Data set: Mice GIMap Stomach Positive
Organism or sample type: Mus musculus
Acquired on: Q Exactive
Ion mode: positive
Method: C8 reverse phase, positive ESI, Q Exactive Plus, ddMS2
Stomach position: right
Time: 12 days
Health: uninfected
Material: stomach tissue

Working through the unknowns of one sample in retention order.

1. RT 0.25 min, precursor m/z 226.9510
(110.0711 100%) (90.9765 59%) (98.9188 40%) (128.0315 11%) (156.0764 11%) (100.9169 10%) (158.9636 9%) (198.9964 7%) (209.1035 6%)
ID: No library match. No confident formula.

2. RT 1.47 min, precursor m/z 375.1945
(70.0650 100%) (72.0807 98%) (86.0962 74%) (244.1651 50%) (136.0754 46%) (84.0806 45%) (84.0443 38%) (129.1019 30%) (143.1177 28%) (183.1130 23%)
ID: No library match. No confident formula. Low-mass fragments fit 143.1177 C7H15N2O+, 136.0754 C8H10NO+, 129.1019 C6H13N2O+, 86.0962 C5H12N+, 84.0806 C5H10N+, 84.0443 C4H6NO+, 72.0807 C4H10N+, 70.0650 C4H8N+. Often a marker: 136.0754 (tyrosine immonium), 86.0962 (leucine or isoleucine immonium), 84.0806 (lysine or pipecolate immonium); isomers are possible.

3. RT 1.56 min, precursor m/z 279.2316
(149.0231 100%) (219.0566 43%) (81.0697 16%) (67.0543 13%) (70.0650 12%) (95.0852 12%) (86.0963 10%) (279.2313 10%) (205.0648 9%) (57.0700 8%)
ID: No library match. No confident formula. Low-mass fragments fit 95.0852 C7H11+, 86.0963 C5H12N+, 81.0697 C6H9+, 70.0650 C4H8N+, 67.0543 C5H7+, 57.0700 C4H9+.

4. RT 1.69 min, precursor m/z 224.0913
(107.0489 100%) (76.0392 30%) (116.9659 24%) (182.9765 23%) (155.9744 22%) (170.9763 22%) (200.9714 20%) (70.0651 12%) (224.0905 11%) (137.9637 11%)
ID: Tentatively 2-[3-(4-hydroxyphenyl)propanoylamino]acetic acid, O=C(O)CNC(=O)CCc1ccc(O)cc1 (C11H13NO4, [M+H]+).

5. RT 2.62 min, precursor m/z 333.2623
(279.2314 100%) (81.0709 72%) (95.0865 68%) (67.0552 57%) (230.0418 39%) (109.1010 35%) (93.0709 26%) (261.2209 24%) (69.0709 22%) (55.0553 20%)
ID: Best ion formula, uncertain: C18H37O5+. Another ion of the same compound would help confirm this.

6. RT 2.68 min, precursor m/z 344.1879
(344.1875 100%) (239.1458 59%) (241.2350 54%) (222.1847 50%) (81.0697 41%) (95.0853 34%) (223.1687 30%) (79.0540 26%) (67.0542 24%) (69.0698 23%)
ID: Best ion formula, uncertain: C17H30NO4S+. Estimated probability 0.69.
Assigned peaks: 67.0542: C5H7+ | 69.0698: C5H9+ | 79.0540: C6H7+ | 81.0697: C6H9+ | 95.0853: C7H11+ | 222.1847: C14H24NO+ loss of C3H6O3S | 223.1687: C14H23O2+ loss of C3H7NO2S | 239.1458: C14H23OS+ loss of C3H7NO3 | 344.1875: C17H30NO4S+ precursor

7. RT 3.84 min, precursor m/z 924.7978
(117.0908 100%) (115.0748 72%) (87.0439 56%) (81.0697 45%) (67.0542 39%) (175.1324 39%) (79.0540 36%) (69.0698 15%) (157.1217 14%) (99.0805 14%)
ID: Best ion formula, uncertain: C59H106NO6+.
Assigned peaks: 67.0542: C5H7+ | 69.0698: C5H9+ | 79.0540: C6H7+ | 81.0697: C6H9+ | 87.0439: C4H7O2+ | 99.0805: C6H11O+ | 115.0748: C6H11O2+ | 117.0908: C6H13O2+ | 157.1217: C9H17O2+ | 175.1324: C9H19O3+

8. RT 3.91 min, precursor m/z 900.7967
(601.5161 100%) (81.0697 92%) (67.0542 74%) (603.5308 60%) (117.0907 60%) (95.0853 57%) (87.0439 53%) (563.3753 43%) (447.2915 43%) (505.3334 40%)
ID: Best ion formula, uncertain: C57H106NO6+. Likely class: Glycerolipids. Estimated probability 0.76.
Assigned peaks: 67.0542: C5H7+ | 81.0697: C6H9+ | 87.0439: C4H7O2+ | 95.0853: C7H11+ | 117.0907: C6H13O2+ | 601.5161: C39H69O4+

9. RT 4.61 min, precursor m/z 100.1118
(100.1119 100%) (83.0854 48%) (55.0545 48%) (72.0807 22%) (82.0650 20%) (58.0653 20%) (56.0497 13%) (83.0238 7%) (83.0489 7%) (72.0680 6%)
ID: C6H14N+; most likely C6H13N as [M+H]+. No structure assigned. Estimated probability 0.81.
Assigned peaks: 55.0545: C4H7+ loss of C2H7N | 56.0497: C3H6N+ loss of C3H8 | 58.0653: C3H8N+ loss of C3H6 | 72.0807: C4H10N+ loss of C2H4 | 83.0854: C6H11+ loss of NH3 | 100.1119: C6H14N+ precursor
Candidates for C6H13N [M+H]+, with the chance of each: Cyclohexylamine, NC1CCCCC1 (0.12) | 2,2,3,3-tetramethylaziridine, CC1(C)NC1(C)C (0.04) | other (0.84)

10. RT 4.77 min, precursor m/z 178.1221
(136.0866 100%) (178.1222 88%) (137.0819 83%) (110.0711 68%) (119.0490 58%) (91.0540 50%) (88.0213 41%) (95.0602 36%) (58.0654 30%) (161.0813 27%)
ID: Best ion formula, uncertain: C11H16NO+. The call may need more than this one scan.

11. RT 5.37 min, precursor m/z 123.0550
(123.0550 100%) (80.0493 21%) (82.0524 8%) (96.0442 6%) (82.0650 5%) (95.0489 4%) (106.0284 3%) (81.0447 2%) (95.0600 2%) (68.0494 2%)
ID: Tentatively Nicotinamide, NC(=O)c1cccnc1 (C6H6N2O, [M+H]+). Likely class: Pyridines and derivatives. Estimated probability 0.62.
Assigned peaks: 68.0494: C4H6N+ loss of C2HNO | 80.0493: C5H6N+ loss of HNCO | 81.0447: C4H5N2+ loss of C2H2O | 95.0600: C5H7N2+ loss of CO | 96.0442: C5H6NO+ loss of HCN | 106.0284: C6H4NO+ loss of NH3 | 123.0550: C6H7N2O+ precursor
Candidates for C6H6N2O [M+H]+, with the chance of each: Nicotinamide, NC(=O)c1cccnc1 (0.62) | 1,3-dihydropyrrolo[1,2-b]pyrazol-2-one, O=C1Cc2cccn2N1 (0.13) | Isonicotinamide, NC(=O)c1ccncc1 (0.05) | 3-amino-4-iminocyclohexa-2,5-dien-1-one, N=C1C=CC(=O)C=C1N (0.04) | other (0.16)

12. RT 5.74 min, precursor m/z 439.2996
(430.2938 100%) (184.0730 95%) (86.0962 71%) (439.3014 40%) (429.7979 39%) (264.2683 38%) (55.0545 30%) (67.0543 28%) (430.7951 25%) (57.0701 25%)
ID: The ion is C21H45NO6P+. Likely class: Glycerophospholipids. What was isolated is the M+1 isotope of that ion. Estimated probability 0.93.

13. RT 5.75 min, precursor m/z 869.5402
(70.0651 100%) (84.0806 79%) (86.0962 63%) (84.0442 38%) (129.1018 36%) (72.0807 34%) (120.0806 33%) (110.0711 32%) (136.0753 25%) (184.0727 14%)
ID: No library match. No confident formula. Low-mass fragments fit 136.0753 C8H10NO+, 129.1018 C6H13N2O+, 120.0806 C8H10N+, 110.0711 C5H8N3+, 86.0962 C5H12N+, 84.0806 C5H10N+, 84.0442 C4H6NO+, 72.0807 C4H10N+, 70.0651 C4H8N+. Often a marker: 136.0753 (tyrosine immonium), 120.0806 (phenylalanine immonium), 110.0711 (histidine immonium); isomers are possible.

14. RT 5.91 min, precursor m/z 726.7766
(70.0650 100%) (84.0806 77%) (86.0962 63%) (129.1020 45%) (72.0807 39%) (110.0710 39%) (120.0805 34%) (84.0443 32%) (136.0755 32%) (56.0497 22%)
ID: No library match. No confident formula. Low-mass fragments fit 136.0755 C8H10NO+, 129.1020 C6H13N2O+, 120.0805 C8H10N+, 110.0710 C5H8N3+, 86.0962 C5H12N+, 84.0806 C5H10N+, 84.0443 C4H6NO+, 72.0807 C4H10N+, 70.0650 C4H8N+, 56.0497 C3H6N+. Often a marker: 136.0755 (tyrosine immonium), 120.0805 (phenylalanine immonium), 110.0710 (histidine immonium); isomers are possible.

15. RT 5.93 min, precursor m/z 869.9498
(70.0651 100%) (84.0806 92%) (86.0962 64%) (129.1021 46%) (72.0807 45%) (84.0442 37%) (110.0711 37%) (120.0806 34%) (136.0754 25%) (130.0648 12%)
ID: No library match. No confident formula. Low-mass fragments fit 136.0754 C8H10NO+, 130.0648 C9H8N+, 129.1021 C6H13N2O+, 120.0806 C8H10N+, 110.0711 C5H8N3+, 86.0962 C5H12N+, 84.0806 C5H10N+, 84.0442 C4H6NO+, 72.0807 C4H10N+, 70.0651 C4H8N+. Often a marker: 136.0754 (tyrosine immonium), 120.0806 (phenylalanine immonium), 110.0711 (histidine immonium); isomers are possible.

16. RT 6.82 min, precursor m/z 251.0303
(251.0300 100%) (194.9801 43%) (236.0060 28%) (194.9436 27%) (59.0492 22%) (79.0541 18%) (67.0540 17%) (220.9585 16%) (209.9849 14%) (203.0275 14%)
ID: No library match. No confident formula. Precursor loses CH4S to 203.0275. Low-mass fragments fit 79.0541 C6H7+, 67.0540 C5H7+, 59.0492 C3H7O+.

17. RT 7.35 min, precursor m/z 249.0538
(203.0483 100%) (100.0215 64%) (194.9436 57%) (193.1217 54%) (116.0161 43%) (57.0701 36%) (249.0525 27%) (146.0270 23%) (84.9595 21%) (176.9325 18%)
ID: C8H13N2O5S+; most likely C8H12N2O5S as [M+H]+. No structure assigned. Likely class: Carboxylic acids and derivatives. Estimated probability 0.86.
Assigned peaks: 57.0701: C4H9+ loss of C4H4N2O5S | 100.0215: C4H6NS+ loss of C4H7NO5 | 116.0161: C4H6NOS+ loss of C4H7NO4 | 146.0270: C5H8NO2S+ loss of C3H5NO3 | 203.0483: C7H11N2O3S+ loss of CH2O2 | 249.0525: C8H13N2O5S+ precursor
Candidates for C8H12N2O5S [M+H]+, with the chance of each: CC1(C(=O)O)NC(C(=O)NCC(=O)O)CS1 (in silico) (0.08) | O=C(O)CNC(=O)C1CSCC(C(=O)O)N1 (in silico) (0.06) | other (0.86)
